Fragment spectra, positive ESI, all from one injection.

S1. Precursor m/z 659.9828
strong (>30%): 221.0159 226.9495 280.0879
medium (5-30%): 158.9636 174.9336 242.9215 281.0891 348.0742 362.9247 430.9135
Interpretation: Likely inorganic or metal-containing ion. Estimated probability 0.80. RT 14 s.

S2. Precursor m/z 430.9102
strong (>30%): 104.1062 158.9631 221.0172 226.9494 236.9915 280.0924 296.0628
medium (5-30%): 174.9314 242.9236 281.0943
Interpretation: Reads as salt cluster ion (C6O6F9Na4+). This scan alone may not settle the call. Estimated probability 0.93. RT 15 s.

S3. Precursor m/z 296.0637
strong (>30%): 104.1067 [C5H14NO+ choline] 236.9971
medium (5-30%): 100.0897 104.0714 [C4H10NO2+] 105.1123 125.0245 [C6H5O3+] 180.0936 184.0934 221.0158 296.0611
Interpretation: [M+K]+ of C8H20NO6P, probably Glycero-3-phosphocholine, C[N+](C)(C)CCOP(=O)([O-])OCC(O)CO. Likely class: Glycerophospholipids. This scan alone may not settle the call. Estimated probability 0.80. RT 16 s.
Candidates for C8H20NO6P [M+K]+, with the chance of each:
80% Glycero-3-phosphocholine, C[N+](C)(C)CCOP(=O)([O-])OCC(O)CO
20% none of these

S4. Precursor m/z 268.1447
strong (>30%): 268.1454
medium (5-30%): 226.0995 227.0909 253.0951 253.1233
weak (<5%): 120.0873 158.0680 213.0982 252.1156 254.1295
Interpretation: Tentative composition C16H18N3O+. This scan alone may not settle the call. RT 153 s.

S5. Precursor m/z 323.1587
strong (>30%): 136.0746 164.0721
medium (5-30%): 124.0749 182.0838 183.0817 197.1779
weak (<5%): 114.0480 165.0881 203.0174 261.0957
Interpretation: Ion formula C16H23N2O5+; adduct and structure open. This scan alone may not settle the call. RT 183 s.

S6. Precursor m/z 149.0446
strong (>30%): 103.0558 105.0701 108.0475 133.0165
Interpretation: Tentative composition C6H13S2+. Much of the strong signal is not assigned to this ion. RT 188 s.

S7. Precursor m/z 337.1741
strong (>30%): 136.0755 [C8H10NO+] 164.0707 [C9H10NO2+]
medium (5-30%): 124.0743 [C7H10NO+] 140.0655 165.0737 182.0821 [C9H12NO3+]
weak (<5%): 119.0855 137.0709 183.0788 245.1427
Interpretation: Tentative composition C17H25N2O5+. Estimated probability 0.54. RT 201 s.

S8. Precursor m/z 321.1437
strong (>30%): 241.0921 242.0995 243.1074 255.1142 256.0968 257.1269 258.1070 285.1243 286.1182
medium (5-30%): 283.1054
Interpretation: Ion C16H21N2O5+, likely [M+H]+ of C16H20N2O5; structure open. RT 205 s.

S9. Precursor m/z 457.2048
strong (>30%): 199.1473 [C15H19+] 245.1525 [C16H21O2+]
medium (5-30%): 157.1015 [C12H13+] 161.0960 [C11H13O+] 189.0901 [C12H13O2+] 203.1077 [C13H15O2+] 217.1577 [C15H21O+] 227.1438 [C16H19O+] 246.1549 263.1631 [C16H23O3+]
Interpretation: Ion C22H33O10+, likely [M+H]+ of C22H32O10; structure open. Estimated probability 0.75. RT 214 s.

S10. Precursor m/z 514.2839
strong (>30%): 197.1322 [C15H17+] 213.1605 243.1350 307.2372 325.2532 335.2342 [C24H31O+] 353.2463 [C24H33O2+]
medium (5-30%): 126.0222 [C2H8NO3S+] 354.2514 460.2514 [C26H38NO4S+]
Interpretation: [M+H]+ of C26H43NO7S; a weak lead is CC(CCC(=O)NCCS(=O)(=O)O)C1CCC2C3C(O)CC4CC(O)CCC4(C)C3CC(=O)C12C or something close to it. Likely class: Steroids and steroid derivatives. Estimated probability 0.63. RT 217 s.
Candidates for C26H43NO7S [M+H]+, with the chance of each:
40% CC(CCC(=O)NCCS(=O)(=O)O)C1CCC2C3C(O)CC4CC(O)CCC4(C)C3CC(=O)C12C
60% none of these

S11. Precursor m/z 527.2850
strong (>30%): 255.2113 [C19H27+] 267.2097 [C20H27+] 273.2199 [C19H29O+] 279.2108 [C21H27+] 285.2197 [C20H29O+] 297.2194 [C21H29O+] 315.2267
medium (5-30%): 141.0195 159.1184 298.2241
Interpretation: Ion C27H43O10+, likely [M+H]+ of C27H42O10; structure open. Likely class: Steroids and steroid derivatives. Estimated probability 0.86. RT 218 s.

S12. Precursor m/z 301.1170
strong (>30%): 199.1211 [C13H15N2+] 210.0915 [C14H12NO+] 212.0911 [C10H14NO4+] 227.0899 227.1184 [C14H15N2O+] 240.0906 241.0912 255.1106 [C15H15N2O2+]
medium (5-30%): 228.1073 256.1114
Interpretation: Ion C16H17N2O4+, likely [M+H]+ of C16H16N2O4; structure open. Estimated probability 0.80. RT 219 s.

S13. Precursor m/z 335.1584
strong (>30%): 241.0948 255.1121 [C15H15N2O2+] 257.1243 285.1212 [C16H17N2O3+]
medium (5-30%): 212.1002 227.1158 240.0903 243.1132 [C14H15N2O2+] 256.1138 283.1057 [C16H15N2O3+]
Interpretation: Ion C17H23N2O5+, likely [M+H]+ of C17H22N2O5; structure open. Estimated probability 0.80. RT 225 s.

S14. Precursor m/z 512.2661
strong (>30%): 126.0206 [C2H8NO3S+] 199.1474 [C15H19+] 208.0639 [C7H14NO4S+] 209.1311 [C16H17+] 227.1432 [C16H19O+] 317.2251 [C24H29+] 333.2192 [C24H29O+] 335.2355 [C24H31O+] 337.2491 460.2505
Interpretation: Ion C26H42NO7S+, likely [M+H]+ of C26H41NO7S; structure open. Likely class: Steroids and steroid derivatives. This scan alone may not settle the call. Estimated probability 0.73. RT 236 s.
Candidates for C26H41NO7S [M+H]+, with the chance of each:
10% CC(CCC(=O)NCCS(=O)(=O)O)C1CCC2C3C(=O)CC4CC(O)CCC4(C)C3CC(=O)C12C (in silico)
90% none of these

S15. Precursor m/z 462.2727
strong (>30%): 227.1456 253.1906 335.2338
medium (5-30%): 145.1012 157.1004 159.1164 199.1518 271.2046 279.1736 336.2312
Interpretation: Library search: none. Formula: undetermined. Low-mass fragments fit 159.1164 C12H15+, 145.1012 C11H13+. RT 238 s.

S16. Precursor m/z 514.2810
strong (>30%): 227.1425 [C16H19O+] 317.2253 [C24H29+] 335.2349 [C24H31O+] 353.2453 [C24H33O2+] 460.2499 [C26H38NO4S+]
medium (5-30%): 126.0222 [C2H8NO3S+] 199.1475 [C15H19+] 253.1562 336.2384 478.2592 [C26H40NO5S+]
Interpretation: [M+H]+ of C26H43NO7S, probably 7-oxo-taurodeoxycholate, CC(CCC(=O)NCCS(=O)(=O)O)C1CCC2C3C(=O)CC4CC(O)CCC4(C)C3CC(O)C12C. Likely class: Steroids and steroid derivatives. Estimated probability 0.70. RT 239 s.
Candidates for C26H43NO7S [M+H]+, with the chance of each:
70% 7-oxo-taurodeoxycholate, CC(CCC(=O)NCCS(=O)(=O)O)C1CCC2C3C(=O)CC4CC(O)CCC4(C)C3CC(O)C12C
30% none of these

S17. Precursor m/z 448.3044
strong (>30%): 173.1317 [C13H17+] 199.1474 [C15H19+] 213.1659 227.1446 [C16H19O+] 255.2113 [C19H27+] 319.2408 [C24H31+] 337.2478 412.2748
medium (5-30%): 145.1003 [C11H13+] 171.1160 [C13H15+]
Interpretation: [M+H-H2O]+ of C26H43NO6; probably glycocholic acid, CC(CCC(=O)NCC(=O)O)C1CCC2C3C(O)CC4CC(O)CCC4(C)C3CC(O)C12C or a near isomer. Likely class: Steroids and steroid derivatives. Estimated probability 0.78. RT 243 s.

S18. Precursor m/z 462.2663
strong (>30%): 126.0214 [C2H8NO3S+] 199.1478 [C15H19+] 208.0631 [C7H14NO4S+] 209.1304 213.1642 [C16H21+] 227.1411 [C16H19O+] 227.1798 [C17H23+] 319.2411 [C24H31+] 337.2504 [C24H33O+] 462.2641 [C26H40NO4S+ (precursor)]
Interpretation: Tentative composition C26H40NO4S+. Estimated probability 0.64. RT 249 s.

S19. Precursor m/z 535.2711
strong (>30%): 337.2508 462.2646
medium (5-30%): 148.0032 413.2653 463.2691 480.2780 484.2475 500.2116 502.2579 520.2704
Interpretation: Tentative composition C27H44NaO7S+. This ion alone may not settle the call. Estimated probability 0.67. RT 252 s.

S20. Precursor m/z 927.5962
strong (>30%): 335.2337 428.2776 [C26H38NO4+] 446.2891 [C26H40NO5+] 464.3002 [C26H42NO6+]
medium (5-30%): 336.2398 353.2445 410.2677 [C26H36NO3+] 429.2796 447.2907 465.3036
Interpretation: Tentative composition C52H83N2O12+. Likely class: Steroids and steroid derivatives. Estimated probability 0.86. RT 257 s.

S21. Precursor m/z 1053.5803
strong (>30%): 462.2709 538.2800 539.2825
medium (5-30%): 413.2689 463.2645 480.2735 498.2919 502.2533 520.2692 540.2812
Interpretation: Ion formula C52H90N2NaO14S2+; adduct and structure open. Much of the strong signal is not assigned to this ion. RT 260 s.

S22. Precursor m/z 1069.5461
strong (>30%): 462.2597 480.2792 500.2183 538.2811 539.2776 554.2459
medium (5-30%): 463.2678 560.2768 961.4756 1051.5417 [C52H88KN2O13S2+]
Interpretation: Tentative composition C52H90KN2O14S2+. This ion alone may not settle the call. Estimated probability 0.72. RT 261 s.

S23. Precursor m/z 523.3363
strong (>30%): 319.2396 [C19H31N2O2+] 337.2504 [C19H33N2O3+] 394.2702
medium (5-30%): 133.0618 [C4H9N2O3+] 293.2253 295.2408 [C22H31+] 338.2548 366.2772 [C25H36NO+] 395.2758 469.3058 [C28H41N2O4+]
Interpretation: [M+H]+ of C28H46N2O7; probably Asn-CA, CC(CCC(=O)NC(CC(N)=O)C(=O)O)C1CCC2C3C(O)CC4CC(O)CCC4(C)C3CC(O)C12C or a near isomer. Likely class: Steroids and steroid derivatives. This scan alone may not settle the call. Estimated probability 0.75. RT 265 s.
Candidates, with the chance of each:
32% Asn-CA, CC(CCC(=O)NC(CC(N)=O)C(=O)O)C1CCC2C3C(O)CC4CC(O)CCC4(C)C3CC(O)C12C as [M+H]+
3% CC(CCC(=O)ON1C(=O)CCC1=O)C1CCC2C3C(O)CC4CC(O)CCC4(C)C3CC(O)C12C as [M+NH4]+
65% none of these

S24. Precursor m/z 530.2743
strong (>30%): 175.1469 [C13H19+] 211.1462 [C16H19+] 215.1775 [C16H23+] 225.1642 [C17H21+] 229.1579 [C16H21O+] 321.2534 339.2675 [C24H35O+] 414.2995 415.2937 462.2625
Interpretation: [M+H]+ of C26H43NO8S; a weak lead is glycodeoxycholic acid 3-sulfate, CC(CCC(=O)NCC(=O)O)C1CCC2C3CCC4CC(OS(=O)(=O)O)CCC4(C)C3CC(O)C12C or something close to it. Likely class: Steroids and steroid derivatives. Estimated probability 0.66. RT 266 s.
Candidates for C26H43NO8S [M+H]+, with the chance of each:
31% glycodeoxycholic acid 3-sulfate, CC(CCC(=O)NCC(=O)O)C1CCC2C3CCC4CC(OS(=O)(=O)O)CCC4(C)C3CC(O)C12C
5% CC(CCC(=O)NCC(=O)O)C1CCC2C3C(O)CC4CC(OS(=O)(=O)O)CCC4(C)C3CCC12C
64% none of these

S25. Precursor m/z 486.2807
strong (>30%): 468.2689 [C26H39NNaO5+] 486.2811 [C26H41NNaO6+ (precursor)]
medium (5-30%): 255.2112 [C19H27+] 411.2476 [C24H36NaO4+] 450.2556 451.2665 469.2711 470.2856 484.2533
weak (<5%): 470.2400
Interpretation: Ion C26H41NNaO6+, likely [M+Na]+ of C26H41NO6; structure open. This scan alone may not settle the call. Estimated probability 0.72. RT 268 s.

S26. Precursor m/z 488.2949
strong (>30%): 488.2956 [C26H43NNaO6+ (precursor)]
medium (5-30%): 412.2793 413.2659 [C24H38NaO4+] 470.2847 [C26H41NNaO5+]
weak (<5%): 227.1457 337.2493 338.2543 414.2737 471.2944 486.2543
Interpretation: [M+Na]+ of C26H43NO6; best candidate, uncertain: glycocholic acid, CC(CCC(=O)NCC(=O)O)C1CCC2C3C(O)CC4CC(O)CCC4(C)C3CC(O)C12C. Likely class: Steroids and steroid derivatives. Estimated probability 0.62. RT 271 s.
Candidates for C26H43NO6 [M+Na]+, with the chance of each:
62% glycocholic acid, CC(CCC(=O)NCC(=O)O)C1CCC2C3C(O)CC4CC(O)CCC4(C)C3CC(O)C12C
4% CC(CCC(=O)NCC(=O)O)C1CCC2C3(O)CCC4CC(O)CCC4(C)C3CC(O)C12C
34% none of these

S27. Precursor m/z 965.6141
strong (>30%): 412.2823 430.2934
medium (5-30%): 337.2511 [C24H33O+] 413.2858 431.2968 448.3032 449.3069 464.2809 466.3138 467.3167
Interpretation: Tentative composition C54H93O10S2+. This ion alone may not settle the call. Estimated probability 0.73. RT 277 s.

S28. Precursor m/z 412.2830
strong (>30%): 158.0817 [C7H12NO3+] 185.1302 199.1479 [C15H19+] 209.1310 [C16H17+] 211.1510 213.1614 227.1428 [C16H19O+] 319.2405 [C24H31+] 337.2541 [C24H33O+] 412.2849 [C26H38NO3+ (precursor)]
Interpretation: Ion C26H38NO3+, likely [M+H-2H2O]+ of C26H41NO5; structure open. Likely class: Steroids and steroid derivatives. Estimated probability 0.87. RT 281 s.

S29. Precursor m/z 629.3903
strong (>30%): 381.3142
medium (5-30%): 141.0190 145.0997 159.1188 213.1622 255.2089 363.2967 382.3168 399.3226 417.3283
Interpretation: Ion C33H57O11+, likely [M+H]+ of C33H56O11; structure open. Much of the strong signal is not assigned to this ion. RT 284 s.

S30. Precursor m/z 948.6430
strong (>30%): 337.2521 [C24H33O+] 412.2837 426.2975 427.3033 430.2927 444.3103 [C27H42NO4+] 448.3034 466.3129
medium (5-30%): 413.2870 449.3076
Interpretation: [2M+NH4]+ of C26H43NO6, probably glycocholic acid, CC(CCC(=O)NCC(=O)O)C1CCC2C3C(O)CC4CC(O)CCC4(C)C3CC(O)C12C. This ion alone may not settle the call. Estimated probability 0.70. RT 289 s.

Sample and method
Source given for the study: animalia
Acquired on: maXis
Preparation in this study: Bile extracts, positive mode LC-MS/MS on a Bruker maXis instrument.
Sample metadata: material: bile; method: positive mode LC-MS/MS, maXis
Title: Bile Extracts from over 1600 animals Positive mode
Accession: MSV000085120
